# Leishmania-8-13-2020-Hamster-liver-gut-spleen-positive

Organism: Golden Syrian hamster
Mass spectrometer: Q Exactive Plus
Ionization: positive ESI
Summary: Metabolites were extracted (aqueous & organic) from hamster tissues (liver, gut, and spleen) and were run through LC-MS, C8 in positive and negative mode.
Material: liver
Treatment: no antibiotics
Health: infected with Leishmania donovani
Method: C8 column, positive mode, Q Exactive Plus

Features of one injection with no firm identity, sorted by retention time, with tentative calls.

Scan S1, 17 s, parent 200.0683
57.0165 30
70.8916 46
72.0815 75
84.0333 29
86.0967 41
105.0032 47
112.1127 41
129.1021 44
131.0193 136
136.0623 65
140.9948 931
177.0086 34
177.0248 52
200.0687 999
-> C7H15KNO3+; most likely C7H15NO3 as [M+K]+. No structure assigned. This ion alone may not settle the call.
Assigned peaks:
  200.0687: C7H15KNO3+ precursor
  140.9948: C4H6KO3+ (loss of C3H9N)
  86.0967: C5H12N+ (loss of C2H3KO3)
  72.0815: C4H10N+ (loss of C3H5KO3)

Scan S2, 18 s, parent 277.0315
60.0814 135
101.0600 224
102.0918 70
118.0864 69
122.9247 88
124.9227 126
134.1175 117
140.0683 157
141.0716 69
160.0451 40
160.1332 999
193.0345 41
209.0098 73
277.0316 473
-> Likely inorganic or metal-containing ion. This scan alone may not settle the call.

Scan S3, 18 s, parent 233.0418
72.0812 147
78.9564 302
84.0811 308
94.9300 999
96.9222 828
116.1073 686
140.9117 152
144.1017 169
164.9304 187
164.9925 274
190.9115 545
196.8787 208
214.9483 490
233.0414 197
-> Likely inorganic or metal-containing ion.

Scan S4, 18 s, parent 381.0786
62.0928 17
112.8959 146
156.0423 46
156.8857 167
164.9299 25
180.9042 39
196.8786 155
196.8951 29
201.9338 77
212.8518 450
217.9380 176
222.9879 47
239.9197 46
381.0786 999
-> Likely inorganic or metal-containing ion.

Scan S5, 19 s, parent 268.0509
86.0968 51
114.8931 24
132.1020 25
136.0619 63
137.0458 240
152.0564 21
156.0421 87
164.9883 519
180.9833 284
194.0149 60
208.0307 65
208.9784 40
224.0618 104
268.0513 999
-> [M+K]+ of C9H15N3O2S, probably Ergothioneine, C[N+](C)(C)C(Cc1cnc([S-])[nH]1)C(=O)O. Likely class: Carboxylic acids and derivatives. This ion alone may not settle the call.
Assigned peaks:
  268.0513: C9H15KN3O2S+ precursor
  224.0618: C8H15KN3S+ (loss of CO2)
  208.9784: C6H6KN2O2S+ (*C(Cc1cnc([S-])[nH]1)C(=O)O)
  208.0307: C7H11KN3S+ (loss of C2H4O2)
  194.0149: C6H9KN3S+ (loss of C3H6O2)
  180.9833: C5H6KN2OS+ (loss of C4H9NO)
  164.9883: C5H6KN2S+ (loss of C4H9NO2)
  156.0421: C5H11KNO2+ (*C(C(=O)O)[N+](C)(C)C)
  132.1020: C6H14NO2+ (loss of C3HKN2S)
  86.0968: C5H12N+ (loss of C4H3KN2O2S)

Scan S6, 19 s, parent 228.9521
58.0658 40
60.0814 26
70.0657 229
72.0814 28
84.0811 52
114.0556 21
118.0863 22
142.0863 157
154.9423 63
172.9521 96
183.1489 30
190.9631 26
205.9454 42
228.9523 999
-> No confident formula. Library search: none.

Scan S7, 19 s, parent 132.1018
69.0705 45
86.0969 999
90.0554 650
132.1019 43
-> [M+H]+ of C6H13NO2; a weak lead is Leucine, CC(C)CC(N)C(=O)O or something close to it. Likely class: Carboxylic acids and derivatives.
Ranked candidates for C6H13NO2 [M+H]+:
  Leucine, CC(C)CC(N)C(=O)O 0.55
  Isoleucine, CCC(C)C(N)C(=O)O 0.06
  something else 0.39
Assigned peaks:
  132.1019: C6H14NO2+ precursor
  90.0554: C3H8NO2+ (loss of C3H6)
  86.0969: C5H12N+ (loss of CH2O2)
  69.0705: C5H9+ (loss of CH5NO2)

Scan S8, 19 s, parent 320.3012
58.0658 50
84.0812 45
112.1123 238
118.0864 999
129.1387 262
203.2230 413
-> Low-mass fragments fit 129.1387 C7H17N2+, 118.0864 C5H12NO2+, 112.1123 C7H14N+, 58.0658 C3H8N+. No confident formula. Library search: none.

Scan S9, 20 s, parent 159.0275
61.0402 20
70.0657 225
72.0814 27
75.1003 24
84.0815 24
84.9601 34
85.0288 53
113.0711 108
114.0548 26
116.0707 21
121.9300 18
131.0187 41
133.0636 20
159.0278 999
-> Mass differences fit C2H2O3 to 85.0288. Low-mass fragments fit 85.0288 C4H5O2+. No confident formula. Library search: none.

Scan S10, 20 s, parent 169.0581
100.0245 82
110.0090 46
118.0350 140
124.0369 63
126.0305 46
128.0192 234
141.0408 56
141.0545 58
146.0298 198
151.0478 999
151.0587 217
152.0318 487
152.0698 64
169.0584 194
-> [M+Na]+ of C5H10N2O3; a weak lead is Glutamine, NC(=O)CCC(N)C(=O)O or something close to it.
Ranked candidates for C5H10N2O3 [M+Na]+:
  Glutamine, NC(=O)CCC(N)C(=O)O 0.44
  Isoglutamine, NC(=O)C(N)CCC(=O)O 0.04
  something else 0.52
Assigned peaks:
  169.0584: C5H10N2NaO3+ precursor
  152.0318: C5H7NNaO3+ (loss of NH3)
  151.0478: C5H8N2NaO2+ (loss of H2O)
  124.0369: C4H7NNaO2+ (loss of CH3NO)

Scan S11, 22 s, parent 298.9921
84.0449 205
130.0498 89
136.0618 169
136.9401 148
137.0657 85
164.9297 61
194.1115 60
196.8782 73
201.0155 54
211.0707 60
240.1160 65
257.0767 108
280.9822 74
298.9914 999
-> Mass differences fit H2O to 280.9822, H3PO4 to 201.0155, C6H10O5 to 136.9401. Low-mass fragments fit 84.0449 C4H6NO+. No confident formula. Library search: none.

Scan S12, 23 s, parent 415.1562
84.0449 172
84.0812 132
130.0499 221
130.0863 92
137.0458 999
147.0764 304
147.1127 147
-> Low-mass fragments fit 147.1127 C6H15N2O2+, 147.0764 C5H11N2O3+, 130.0499 C5H8NO3+, 84.0812 C5H10N+, 84.0449 C4H6NO+. Candidate ion formulas, none certain: C15H23N6O8+ 0.35. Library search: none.

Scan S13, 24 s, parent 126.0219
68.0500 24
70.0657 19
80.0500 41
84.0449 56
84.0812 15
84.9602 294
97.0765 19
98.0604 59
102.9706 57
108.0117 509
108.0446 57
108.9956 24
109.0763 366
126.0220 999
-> Best structure, with high confidence: Taurine, NCCS(=O)(=O)O (C2H7NO3S, [M+H]+).

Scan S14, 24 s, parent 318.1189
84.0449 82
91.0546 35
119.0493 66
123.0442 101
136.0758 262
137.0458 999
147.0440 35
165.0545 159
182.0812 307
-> Low-mass fragments fit 84.0449 C4H6NO+. No confident formula. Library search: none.

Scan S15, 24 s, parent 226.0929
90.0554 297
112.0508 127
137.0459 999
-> Tentative composition C8H12N5O3+.
Assigned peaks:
  137.0459: C5H5N4O+ (loss of C3H7NO2)
  112.0508: C4H6N3O+ (loss of C4H6N2O2)
  90.0554: C3H8NO2+ (loss of C5H4N4O)

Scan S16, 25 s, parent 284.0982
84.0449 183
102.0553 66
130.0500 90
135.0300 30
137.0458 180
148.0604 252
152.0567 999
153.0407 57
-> [M+H]+ of C10H13N5O5; best candidate, uncertain: Guanosine, Nc1nc2c(ncn2C2OC(CO)C(O)C2O)c(=O)[nH]1.
Ranked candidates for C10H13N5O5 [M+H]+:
  Guanosine, Nc1nc2c(ncn2C2OC(CO)C(O)C2O)c(=O)[nH]1 0.69
  something else 0.31
Assigned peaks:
  153.0407: C5H5N4O2+ (loss of C5H9NO3)
  152.0567: C5H6N5O+ (loss of C5H8O4)
  148.0604: C5H10NO4+ (loss of C5H4N4O)
  130.0500: C5H8NO3+ (loss of C5H6N4O2)
  102.0553: C4H8NO2+ (loss of C6H6N4O3)
  84.0449: C4H6NO+

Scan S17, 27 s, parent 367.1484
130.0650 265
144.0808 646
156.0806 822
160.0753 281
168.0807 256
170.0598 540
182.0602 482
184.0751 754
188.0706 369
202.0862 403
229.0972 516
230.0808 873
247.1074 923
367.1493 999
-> The ion at 184.0751 would be the monomer if this is a proton-bound dimer. Candidate ion formulas, none certain: C17H23N2O7+ 0.82. The first would be C17H22N2O7 as [M+H]+. If C17H23N2O7+: fragments: 247.1074 C13H15N2O3+, 230.0808 C13H12NO3+, 229.0972 C13H13N2O2+, 202.0862 C12H12NO2+, 188.0706 C11H10NO2+, 182.0602 C12H8NO+, 170.0598 C11H8NO+, 168.0807 C12H10N+, 160.0753 C10H10NO+, 156.0806 C11H10N+, 144.0808 C10H10N+, 130.0650 C9H8N+. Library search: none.

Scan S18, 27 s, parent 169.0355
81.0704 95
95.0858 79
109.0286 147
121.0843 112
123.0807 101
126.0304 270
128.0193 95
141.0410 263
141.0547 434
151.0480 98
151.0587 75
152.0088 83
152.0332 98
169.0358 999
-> The ion is C5H5N4O3+.

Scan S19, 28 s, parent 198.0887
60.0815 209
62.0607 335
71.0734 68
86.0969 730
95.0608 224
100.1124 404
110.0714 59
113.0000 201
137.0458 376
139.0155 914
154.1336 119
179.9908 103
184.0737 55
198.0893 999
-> Tentative composition C6H17NO4P+. This scan alone may not settle the call.
Ranked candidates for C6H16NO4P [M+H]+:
  2-[hydroxy(methoxy)phosphoryl]oxyethyl-trimethylazanium, COP(=O)([O-])OCC[N+](C)(C)C 0.14
  something else 0.86
Assigned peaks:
  198.0893: C6H17NO4P+ precursor
  184.0737: C5H15NO4P+ (loss of CH2)
  139.0155: C3H8O4P+ (loss of C3H9N)
  113.0000: CH6O4P+ (loss of C5H11N)
  100.1124: C6H14N+ (loss of H3PO4)
  86.0969: C5H12N+ (loss of CH5O4P)
  62.0607: C2H8NO+ (loss of C4H9O3P)
  60.0815: C3H10N+ (loss of C3H7O4P)

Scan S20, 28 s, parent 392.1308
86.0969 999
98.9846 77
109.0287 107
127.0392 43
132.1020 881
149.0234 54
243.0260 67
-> Low-mass fragments fit 109.0287 C6H5O2+, 86.0969 C5H12N+. Candidate ion formulas, none certain: C17H23NNaO8+ 0.50. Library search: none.

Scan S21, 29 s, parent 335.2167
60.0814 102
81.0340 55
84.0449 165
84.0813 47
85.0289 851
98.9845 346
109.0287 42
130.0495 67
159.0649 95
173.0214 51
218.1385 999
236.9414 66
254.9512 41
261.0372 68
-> Low-mass fragments fit 130.0495 C5H8NO3+, 85.0289 C4H5O2+, 84.0449 C4H6NO+, 81.0340 C5H5O+, 60.0814 C3H10N+. No confident formula. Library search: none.

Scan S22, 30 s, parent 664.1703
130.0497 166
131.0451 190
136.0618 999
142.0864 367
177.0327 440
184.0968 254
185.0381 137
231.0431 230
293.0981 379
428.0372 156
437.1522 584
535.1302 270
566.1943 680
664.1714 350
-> Mass differences fit H3PO4 to 566.1943, C5H7NO3 to 535.1302. Low-mass fragments fit 130.0497 C5H8NO3+. No confident formula. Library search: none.

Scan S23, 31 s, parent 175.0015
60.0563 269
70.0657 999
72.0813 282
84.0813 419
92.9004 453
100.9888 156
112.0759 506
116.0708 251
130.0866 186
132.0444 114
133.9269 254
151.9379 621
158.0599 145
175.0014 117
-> No confident formula. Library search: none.

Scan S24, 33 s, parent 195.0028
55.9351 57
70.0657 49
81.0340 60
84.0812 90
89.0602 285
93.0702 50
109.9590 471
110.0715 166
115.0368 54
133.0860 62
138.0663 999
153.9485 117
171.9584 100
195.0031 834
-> No confident formula. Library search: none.

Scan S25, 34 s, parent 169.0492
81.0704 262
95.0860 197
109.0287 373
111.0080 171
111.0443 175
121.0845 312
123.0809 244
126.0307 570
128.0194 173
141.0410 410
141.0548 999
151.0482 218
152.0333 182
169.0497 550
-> C8H9O4+; most likely C8H8O4 as [M+H]+. No structure assigned.
Ranked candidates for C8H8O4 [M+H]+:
  2,6-Dimethoxyquinone, COC1=CC(=O)C=C(OC)C1=O 0.43
  2,5-Dimethoxy-1,4-benzoquinone, COC1=CC(=O)C(OC)=CC1=O 0.10
  2,3-Dimethoxy-1,4-benzoquinone, COC1=C(OC)C(=O)C=CC1=O 0.06
  4,5-dimethoxycyclohexa-3,5-diene-1,2-dione, COC1=CC(=O)C(=O)C=C1OC 0.04
  3,5-dimethoxycyclohexa-3,5-diene-1,2-dione, COC1=CC(=O)C(=O)C(OC)=C1 0.04
  something else 0.33
Assigned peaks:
  169.0497: C8H9O4+ precursor
  141.0548: C7H9O3+ (loss of CO)
  126.0307: C6H6O3+•
  111.0443: C6H7O2+ (loss of C2H2O2)
  111.0080: C5H3O3+ (loss of C3H6O)
  109.0287: C6H5O2+ (loss of C2H4O2)
  81.0704: C6H9+ (loss of C2O4)

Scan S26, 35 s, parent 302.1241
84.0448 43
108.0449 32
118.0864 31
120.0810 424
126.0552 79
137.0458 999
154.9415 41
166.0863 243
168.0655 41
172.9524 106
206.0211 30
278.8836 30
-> Low-mass fragments fit 120.0810 C8H10N+. Candidate ion formulas, none certain: C14H24NO2S2+ 0.25. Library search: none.

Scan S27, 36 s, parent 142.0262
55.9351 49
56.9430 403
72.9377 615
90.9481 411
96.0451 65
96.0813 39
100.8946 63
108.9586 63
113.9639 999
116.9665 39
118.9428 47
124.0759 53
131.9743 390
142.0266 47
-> Likely inorganic or metal-containing ion.

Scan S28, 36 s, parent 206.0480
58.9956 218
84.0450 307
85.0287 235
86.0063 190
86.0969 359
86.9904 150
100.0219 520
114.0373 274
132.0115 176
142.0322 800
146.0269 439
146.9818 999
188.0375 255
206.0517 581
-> Mass differences fit H2O to 188.0375, C2H4O2 to 146.0269, CH2O2 + H2O to 142.0322. Low-mass fragments fit 86.0969 C5H12N+, 85.0287 C4H5O2+, 84.0450 C4H6NO+. No confident formula. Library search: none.

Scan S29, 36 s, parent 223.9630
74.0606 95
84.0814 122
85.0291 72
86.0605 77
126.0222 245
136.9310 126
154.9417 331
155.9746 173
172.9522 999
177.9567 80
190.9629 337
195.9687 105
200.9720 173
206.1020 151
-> Likely inorganic or metal-containing ion.
